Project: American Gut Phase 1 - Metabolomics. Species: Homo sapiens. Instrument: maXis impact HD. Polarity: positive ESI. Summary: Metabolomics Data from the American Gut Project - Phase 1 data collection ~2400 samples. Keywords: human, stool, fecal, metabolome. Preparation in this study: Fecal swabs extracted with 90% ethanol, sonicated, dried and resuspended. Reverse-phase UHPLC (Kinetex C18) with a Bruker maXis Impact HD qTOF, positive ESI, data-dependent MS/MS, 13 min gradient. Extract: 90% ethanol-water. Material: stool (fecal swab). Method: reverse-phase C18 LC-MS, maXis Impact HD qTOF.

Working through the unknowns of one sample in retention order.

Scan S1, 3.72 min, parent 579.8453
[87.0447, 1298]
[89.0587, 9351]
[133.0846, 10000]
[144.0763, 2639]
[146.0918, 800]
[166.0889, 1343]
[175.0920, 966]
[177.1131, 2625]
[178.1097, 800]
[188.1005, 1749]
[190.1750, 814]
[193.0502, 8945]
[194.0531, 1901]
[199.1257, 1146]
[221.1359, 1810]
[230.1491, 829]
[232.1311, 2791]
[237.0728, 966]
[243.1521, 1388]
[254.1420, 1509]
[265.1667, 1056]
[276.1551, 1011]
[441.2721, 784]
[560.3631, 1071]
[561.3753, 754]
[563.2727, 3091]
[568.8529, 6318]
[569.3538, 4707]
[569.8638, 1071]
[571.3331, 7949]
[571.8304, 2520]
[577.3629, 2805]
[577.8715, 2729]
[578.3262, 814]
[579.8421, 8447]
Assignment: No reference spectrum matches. No confident formula. Small ions: 146.0918 C5H12N3O2+, 144.0763 C5H10N3O2+, 89.0587 C4H9O2+, 87.0447 C4H7O2+. Often a marker: 89.0587 (polyethylene glycol unit); isomers are possible.

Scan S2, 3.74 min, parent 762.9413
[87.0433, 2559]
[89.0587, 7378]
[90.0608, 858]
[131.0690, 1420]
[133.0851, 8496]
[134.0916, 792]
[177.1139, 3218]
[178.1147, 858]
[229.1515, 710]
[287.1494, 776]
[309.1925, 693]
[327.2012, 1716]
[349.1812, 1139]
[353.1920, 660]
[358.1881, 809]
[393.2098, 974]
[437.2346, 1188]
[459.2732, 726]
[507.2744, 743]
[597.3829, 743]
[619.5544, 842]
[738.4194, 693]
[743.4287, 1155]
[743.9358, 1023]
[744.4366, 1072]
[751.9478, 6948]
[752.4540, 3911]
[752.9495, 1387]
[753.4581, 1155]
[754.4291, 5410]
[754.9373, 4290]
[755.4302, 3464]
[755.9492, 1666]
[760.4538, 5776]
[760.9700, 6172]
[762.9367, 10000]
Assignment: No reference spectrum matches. No confident formula. Small ions: 89.0587 C4H9O2+, 87.0433 C4H7O2+. Often a marker: 89.0587 (polyethylene glycol unit); isomers are possible.

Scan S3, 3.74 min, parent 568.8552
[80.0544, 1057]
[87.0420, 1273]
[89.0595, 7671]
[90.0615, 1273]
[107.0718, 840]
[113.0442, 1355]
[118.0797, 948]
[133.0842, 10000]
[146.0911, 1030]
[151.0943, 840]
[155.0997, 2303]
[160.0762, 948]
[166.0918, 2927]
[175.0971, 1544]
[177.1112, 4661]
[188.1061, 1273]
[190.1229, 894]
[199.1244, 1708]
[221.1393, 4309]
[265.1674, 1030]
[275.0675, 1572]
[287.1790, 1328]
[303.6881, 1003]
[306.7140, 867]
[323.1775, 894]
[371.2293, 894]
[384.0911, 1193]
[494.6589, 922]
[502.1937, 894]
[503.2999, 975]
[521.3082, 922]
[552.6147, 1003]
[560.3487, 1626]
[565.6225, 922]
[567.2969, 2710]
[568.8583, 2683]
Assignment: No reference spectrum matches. No confident formula. Small ions: 146.0911 C5H12N3O2+, 89.0595 C4H9O2+. Often a marker: 89.0595 (polyethylene glycol unit); isomers are possible.

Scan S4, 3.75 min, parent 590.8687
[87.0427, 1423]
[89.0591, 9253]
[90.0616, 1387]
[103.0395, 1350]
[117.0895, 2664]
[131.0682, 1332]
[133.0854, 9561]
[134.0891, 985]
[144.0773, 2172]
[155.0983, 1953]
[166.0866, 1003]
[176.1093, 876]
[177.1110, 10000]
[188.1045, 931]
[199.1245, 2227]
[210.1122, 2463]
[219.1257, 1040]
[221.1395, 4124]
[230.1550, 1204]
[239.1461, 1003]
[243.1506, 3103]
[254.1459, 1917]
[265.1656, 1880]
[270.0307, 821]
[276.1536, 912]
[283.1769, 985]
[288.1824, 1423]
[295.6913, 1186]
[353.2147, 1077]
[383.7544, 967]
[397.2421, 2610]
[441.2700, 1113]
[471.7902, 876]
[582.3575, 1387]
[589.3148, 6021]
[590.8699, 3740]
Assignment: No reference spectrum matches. No confident formula. Small ions: 103.0395 C4H7O3+, 89.0591 C4H9O2+. Often a marker: 89.0591 (polyethylene glycol unit); isomers are possible.

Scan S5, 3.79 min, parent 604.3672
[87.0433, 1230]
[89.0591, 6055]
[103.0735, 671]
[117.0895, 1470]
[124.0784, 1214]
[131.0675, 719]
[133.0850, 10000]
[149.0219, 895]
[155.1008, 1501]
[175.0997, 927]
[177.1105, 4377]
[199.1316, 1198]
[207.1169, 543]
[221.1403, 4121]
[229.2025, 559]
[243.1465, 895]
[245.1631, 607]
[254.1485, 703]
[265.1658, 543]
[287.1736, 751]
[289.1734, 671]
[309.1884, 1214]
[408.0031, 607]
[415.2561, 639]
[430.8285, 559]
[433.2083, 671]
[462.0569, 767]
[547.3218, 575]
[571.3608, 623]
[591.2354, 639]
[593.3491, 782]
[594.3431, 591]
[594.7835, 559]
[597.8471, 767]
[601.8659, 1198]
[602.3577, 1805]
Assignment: Tentative composition C30H54NO11+. This scan alone may not settle the call.
Peaks: 433.2083 C20H33O10+ loss of C10H21NO; 309.1884 C14H29O7+; 221.1403 C13H19NO2+•; 207.1169 C16H15+; 199.1316 C11H19O3+; 133.0850 C6H13O3+; 89.0591 C4H9O2+; 87.0433 C4H7O2+

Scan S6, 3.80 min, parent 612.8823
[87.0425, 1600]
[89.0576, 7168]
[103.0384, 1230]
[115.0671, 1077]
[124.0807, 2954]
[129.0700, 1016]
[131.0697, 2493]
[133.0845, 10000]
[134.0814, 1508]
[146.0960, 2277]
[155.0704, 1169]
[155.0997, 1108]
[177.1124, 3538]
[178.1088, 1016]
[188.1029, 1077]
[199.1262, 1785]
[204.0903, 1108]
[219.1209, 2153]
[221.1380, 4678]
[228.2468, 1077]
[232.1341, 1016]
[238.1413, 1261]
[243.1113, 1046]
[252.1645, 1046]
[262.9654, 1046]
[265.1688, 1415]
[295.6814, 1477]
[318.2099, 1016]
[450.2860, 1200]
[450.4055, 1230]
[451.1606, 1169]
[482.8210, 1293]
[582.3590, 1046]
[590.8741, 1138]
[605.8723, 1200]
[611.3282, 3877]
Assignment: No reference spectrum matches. No confident formula. Small ions: 155.0704 C8H11O3+, 146.0960 C10H12N+, 134.0814 C5H12NO3+, 129.0700 C10H9+, 103.0384 C4H7O3+.

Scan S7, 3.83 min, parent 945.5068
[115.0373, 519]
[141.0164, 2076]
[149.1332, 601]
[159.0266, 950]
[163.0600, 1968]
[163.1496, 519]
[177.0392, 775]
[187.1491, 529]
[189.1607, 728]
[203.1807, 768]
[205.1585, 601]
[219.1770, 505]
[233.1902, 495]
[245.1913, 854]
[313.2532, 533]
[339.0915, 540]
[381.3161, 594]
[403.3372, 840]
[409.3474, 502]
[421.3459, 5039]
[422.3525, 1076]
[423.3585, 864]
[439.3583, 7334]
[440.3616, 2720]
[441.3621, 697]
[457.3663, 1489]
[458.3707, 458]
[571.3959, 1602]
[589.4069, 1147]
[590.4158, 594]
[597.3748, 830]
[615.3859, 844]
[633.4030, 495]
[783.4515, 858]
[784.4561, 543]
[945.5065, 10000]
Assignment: [M+H]+ of C47H76O19; a weak lead is CC1(C)CC2C3=CCC4C5(C)CCC(OC6OC(C(=O)O)C(O)C(O)C6OC6OC(CO)C(O)C(O)C6O)C(C)(CO)C5CCC4(C)C3(C)CCC2(C)C(O)C1OC1OCC(O)C(O)C1O or something close to it.
Peaks: 945.5065 C47H77O19+ precursor; 783.4515 C41H67O14+ loss of C6H10O5; 633.4030 C29H61O14+; 615.3859 C36H55O8+; 597.3748 C36H53O7+; 589.4069 C35H57O7+; 571.3959 C35H55O6+; 457.3663 C30H49O3+; 439.3583 C30H47O2+; 422.3525 C30H46O+•; 421.3459 C30H45O+; 409.3474 C29H45O+; 403.3372 C30H43+; 381.3161 C27H41O+; 339.0915 C12H19O11+; 313.2532 C22H33O+; 233.1902 C16H25O+; 205.1585 C14H21O+; 177.0392 C6H9O6+; 163.0600 C6H11O5+
Possible structures for C47H76O19 [M+H]+ (probability): 0.20 Kudzusaponin SA2, CC1(C)CC2C3=CCC4C5(C)CCC(OC6OC(C(=O)O)C(O)C(O)C6OC6OC(CO)C(O)C(O)C6O)C(C)(CO)C5CCC4(C)C3(C)CCC2(C)C(OC2OCC(O)C(O)C2O)C1O; 0.03 CC1(C)CC2C3=CCC4C5(C)CCC(OC6OC(C(=O)O)C(O)C(O)C6OC6OC(CO)C(O)C(O)C6O)C(C)(CO)C5CCC4(C)C3(C)CCC2(C)C(O)C1OC1OCC(O)C(O)C1O; 0.77 something else

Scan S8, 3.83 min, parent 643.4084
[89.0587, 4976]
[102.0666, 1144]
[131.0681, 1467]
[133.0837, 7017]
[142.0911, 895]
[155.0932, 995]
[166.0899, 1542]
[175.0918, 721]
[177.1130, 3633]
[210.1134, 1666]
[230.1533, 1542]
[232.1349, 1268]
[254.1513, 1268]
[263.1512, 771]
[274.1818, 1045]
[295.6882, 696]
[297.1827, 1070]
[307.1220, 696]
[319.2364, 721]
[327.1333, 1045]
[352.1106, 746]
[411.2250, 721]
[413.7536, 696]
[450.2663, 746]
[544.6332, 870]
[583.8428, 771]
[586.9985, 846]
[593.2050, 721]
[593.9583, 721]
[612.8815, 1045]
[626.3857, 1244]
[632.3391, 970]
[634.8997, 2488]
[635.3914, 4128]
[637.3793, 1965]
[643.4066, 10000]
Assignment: Tentative composition C34H59O11+. This scan alone may not settle the call.

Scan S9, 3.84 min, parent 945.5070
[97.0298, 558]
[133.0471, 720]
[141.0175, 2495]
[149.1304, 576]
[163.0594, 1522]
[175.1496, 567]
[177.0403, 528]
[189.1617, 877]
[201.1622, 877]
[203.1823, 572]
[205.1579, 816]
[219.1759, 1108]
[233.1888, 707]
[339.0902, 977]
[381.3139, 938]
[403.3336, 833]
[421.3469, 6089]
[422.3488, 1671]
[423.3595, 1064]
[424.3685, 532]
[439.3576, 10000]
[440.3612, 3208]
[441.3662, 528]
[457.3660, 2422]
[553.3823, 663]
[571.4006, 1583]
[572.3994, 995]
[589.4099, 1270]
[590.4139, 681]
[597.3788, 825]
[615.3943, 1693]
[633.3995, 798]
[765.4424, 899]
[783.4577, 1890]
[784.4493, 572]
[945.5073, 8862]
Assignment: [M+H]+ of C47H76O19; a weak lead is CC1(C)CC2C3=CCC4C5(C)CCC(OC6OC(C(=O)O)C(O)C(O)C6OC6OC(CO)C(O)C(O)C6O)C(C)(CO)C5CCC4(C)C3(C)CCC2(C)C(O)C1OC1OCC(O)C(O)C1O or something close to it.
Peaks: 945.5073 C47H77O19+ precursor; 765.4424 C41H65O13+ loss of C6H12O6; 633.3995 C36H57O9+; 615.3943 C29H59O13+; 597.3788 C36H53O7+; 589.4099 C35H57O7+; 457.3660 C30H49O3+; 439.3576 C30H47O2+; 423.3595 C30H47O+; 421.3469 C30H45O+; 403.3336 C30H43+; 381.3139 C27H41O+; 339.0902 C12H19O11+; 233.1888 C16H25O+; 205.1579 C14H21O+; 201.1622 C15H21+; 163.0594 C6H11O5+; 141.0175 C6H5O4+
Possible structures for C47H76O19 [M+H]+ (probability): 0.20 Kudzusaponin SA2, CC1(C)CC2C3=CCC4C5(C)CCC(OC6OC(C(=O)O)C(O)C(O)C6OC6OC(CO)C(O)C(O)C6O)C(C)(CO)C5CCC4(C)C3(C)CCC2(C)C(OC2OCC(O)C(O)C2O)C1O; 0.03 CC1(C)CC2C3=CCC4C5(C)CCC(OC6OC(C(=O)O)C(O)C(O)C6OC6OC(CO)C(O)C(O)C6O)C(C)(CO)C5CCC4(C)C3(C)CCC2(C)C(O)C1OC1OCC(O)C(O)C1O; 0.77 something else

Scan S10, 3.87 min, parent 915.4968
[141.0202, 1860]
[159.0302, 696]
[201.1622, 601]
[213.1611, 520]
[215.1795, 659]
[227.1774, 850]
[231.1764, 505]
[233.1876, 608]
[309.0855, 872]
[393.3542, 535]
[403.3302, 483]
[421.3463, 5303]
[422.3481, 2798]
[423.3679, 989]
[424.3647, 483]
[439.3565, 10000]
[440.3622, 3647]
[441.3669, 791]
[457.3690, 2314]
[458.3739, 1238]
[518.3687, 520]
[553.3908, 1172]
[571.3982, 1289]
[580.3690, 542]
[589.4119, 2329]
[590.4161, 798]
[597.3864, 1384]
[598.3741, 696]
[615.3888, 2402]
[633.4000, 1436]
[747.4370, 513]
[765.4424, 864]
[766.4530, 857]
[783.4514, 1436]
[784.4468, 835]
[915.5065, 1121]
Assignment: Ion C46H75O18+, likely [M+H]+ of C46H74O18; structure open.
Peaks: 783.4514 C41H67O14+ loss of C5H8O4; 747.4370 C34H67O17+ loss of C12H8O; 633.4000 C36H57O9+; 615.3888 C36H55O8+; 597.3864 C29H57O12+; 589.4119 C35H57O7+; 571.3982 C35H55O6+; 458.3739 C30H50O3+•; 457.3690 C30H49O3+; 439.3565 C30H47O2+; 421.3463 C30H45O+; 215.1795 C16H23+; 201.1622 C15H21+

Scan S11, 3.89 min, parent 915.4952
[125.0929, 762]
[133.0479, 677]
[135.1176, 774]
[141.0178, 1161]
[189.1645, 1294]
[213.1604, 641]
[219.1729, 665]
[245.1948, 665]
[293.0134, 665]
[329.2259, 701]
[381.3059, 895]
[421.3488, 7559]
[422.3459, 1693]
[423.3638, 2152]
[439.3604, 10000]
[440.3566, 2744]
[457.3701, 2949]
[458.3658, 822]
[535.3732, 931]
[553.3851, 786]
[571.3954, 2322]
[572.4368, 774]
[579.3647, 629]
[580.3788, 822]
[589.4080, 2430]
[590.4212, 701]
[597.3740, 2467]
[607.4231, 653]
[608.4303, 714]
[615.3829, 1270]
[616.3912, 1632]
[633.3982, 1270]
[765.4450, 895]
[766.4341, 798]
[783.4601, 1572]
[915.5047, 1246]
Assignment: Tentative composition C46H75O18+. This scan alone may not settle the call.

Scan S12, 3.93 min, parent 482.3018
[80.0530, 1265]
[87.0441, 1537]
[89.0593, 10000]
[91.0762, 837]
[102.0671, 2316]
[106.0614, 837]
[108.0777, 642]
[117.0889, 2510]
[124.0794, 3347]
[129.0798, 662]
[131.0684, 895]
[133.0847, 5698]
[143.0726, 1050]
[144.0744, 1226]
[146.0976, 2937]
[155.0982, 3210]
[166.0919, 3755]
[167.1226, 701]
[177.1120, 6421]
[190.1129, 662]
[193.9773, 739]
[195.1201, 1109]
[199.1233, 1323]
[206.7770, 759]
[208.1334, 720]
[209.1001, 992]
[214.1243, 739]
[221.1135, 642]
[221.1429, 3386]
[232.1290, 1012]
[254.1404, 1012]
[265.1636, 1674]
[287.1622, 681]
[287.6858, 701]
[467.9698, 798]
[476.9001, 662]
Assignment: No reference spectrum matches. No confident formula. Small ions: 91.0762 C4H11O2+, 89.0593 C4H9O2+, 87.0441 C4H7O2+. Often a marker: 89.0593 (polyethylene glycol unit); isomers are possible.

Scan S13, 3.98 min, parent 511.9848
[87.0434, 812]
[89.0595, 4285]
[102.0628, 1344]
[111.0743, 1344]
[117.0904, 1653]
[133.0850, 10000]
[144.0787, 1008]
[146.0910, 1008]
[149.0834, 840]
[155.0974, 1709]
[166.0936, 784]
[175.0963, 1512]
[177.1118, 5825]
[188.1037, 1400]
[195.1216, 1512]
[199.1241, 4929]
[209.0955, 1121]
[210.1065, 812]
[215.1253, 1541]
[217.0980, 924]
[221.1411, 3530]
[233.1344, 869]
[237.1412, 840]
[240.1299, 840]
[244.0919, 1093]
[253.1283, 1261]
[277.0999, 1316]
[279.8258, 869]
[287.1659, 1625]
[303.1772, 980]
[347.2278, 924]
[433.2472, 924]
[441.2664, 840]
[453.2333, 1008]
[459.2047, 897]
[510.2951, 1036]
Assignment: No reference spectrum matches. No confident formula. Small ions: 89.0595 C4H9O2+, 87.0434 C4H7O2+. Often a marker: 89.0595 (polyethylene glycol unit); isomers are possible.

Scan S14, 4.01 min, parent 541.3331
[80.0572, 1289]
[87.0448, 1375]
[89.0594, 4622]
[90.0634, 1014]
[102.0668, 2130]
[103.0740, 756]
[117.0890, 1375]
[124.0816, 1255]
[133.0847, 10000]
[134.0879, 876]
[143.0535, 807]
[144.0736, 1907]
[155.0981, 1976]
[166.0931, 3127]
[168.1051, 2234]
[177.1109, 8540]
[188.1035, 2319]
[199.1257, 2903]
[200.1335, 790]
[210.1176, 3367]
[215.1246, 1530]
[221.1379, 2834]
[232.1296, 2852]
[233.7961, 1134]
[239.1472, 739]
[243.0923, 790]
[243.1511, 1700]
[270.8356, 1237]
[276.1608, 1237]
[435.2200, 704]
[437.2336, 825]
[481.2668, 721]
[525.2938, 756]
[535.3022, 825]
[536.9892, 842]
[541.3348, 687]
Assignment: Tentative composition C27H50NaO9+. This spectrum alone may not be enough to confirm it.
Peaks: 541.3348 C27H50NaO9+ precursor; 239.1472 C10H23O6+; 221.1379 C10H21O5+; 215.1246 C9H20NaO4+; 177.1109 C8H17O4+; 133.0847 C6H13O3+; 89.0594 C4H9O2+; 87.0448 C4H7O2+
Possible structures for C27H50O9 [M+Na]+ (probability): 0.09 CCCCCCCCC(CC(=O)O)OC(=O)CC(CCCCCCC)OC1OC(C)C(O)C(O)C1O (in silico); 0.03 CCCCCCCC(CC(=O)OC)OC(=O)CC(CCCCCCC)OC1OC(C)C(O)C(O)C1O (in silico); 0.88 something else

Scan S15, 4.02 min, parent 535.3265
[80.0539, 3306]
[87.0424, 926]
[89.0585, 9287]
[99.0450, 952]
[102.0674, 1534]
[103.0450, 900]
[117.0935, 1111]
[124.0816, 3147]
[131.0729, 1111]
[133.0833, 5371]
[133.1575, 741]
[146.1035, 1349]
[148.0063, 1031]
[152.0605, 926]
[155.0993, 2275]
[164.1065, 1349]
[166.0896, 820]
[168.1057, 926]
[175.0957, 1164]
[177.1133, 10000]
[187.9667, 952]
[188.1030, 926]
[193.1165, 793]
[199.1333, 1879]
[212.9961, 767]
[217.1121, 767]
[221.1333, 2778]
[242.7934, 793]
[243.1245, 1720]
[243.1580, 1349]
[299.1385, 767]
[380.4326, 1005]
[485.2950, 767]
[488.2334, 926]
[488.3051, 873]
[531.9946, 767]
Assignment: Tentative composition C30H47O8+. This scan alone may not settle the call.

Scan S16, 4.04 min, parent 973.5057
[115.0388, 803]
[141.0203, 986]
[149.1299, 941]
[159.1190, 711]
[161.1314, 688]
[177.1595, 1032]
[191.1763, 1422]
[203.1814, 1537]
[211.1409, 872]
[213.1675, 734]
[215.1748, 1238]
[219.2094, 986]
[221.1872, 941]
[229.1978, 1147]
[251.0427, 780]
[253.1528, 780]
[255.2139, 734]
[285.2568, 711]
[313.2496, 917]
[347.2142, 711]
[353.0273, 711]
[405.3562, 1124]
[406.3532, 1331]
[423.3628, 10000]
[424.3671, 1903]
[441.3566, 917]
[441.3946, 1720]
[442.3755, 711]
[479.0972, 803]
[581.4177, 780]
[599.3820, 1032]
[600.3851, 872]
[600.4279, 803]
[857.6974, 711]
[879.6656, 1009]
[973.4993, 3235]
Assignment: Composition C48H77O20+; not identified further. This scan alone may not settle the call.
Peaks: 973.4993 C48H77O20+ precursor; 581.4177 C37H57O5+; 479.0972 C25H19O10+; 441.3946 C27H53O4+; 441.3566 C26H49O5+; 423.3628 C30H47O+; 405.3562 C23H49O5+; 285.2568 C21H33+; 219.2094 C16H27+; 161.1314 C12H17+; 115.0388 C5H7O3+
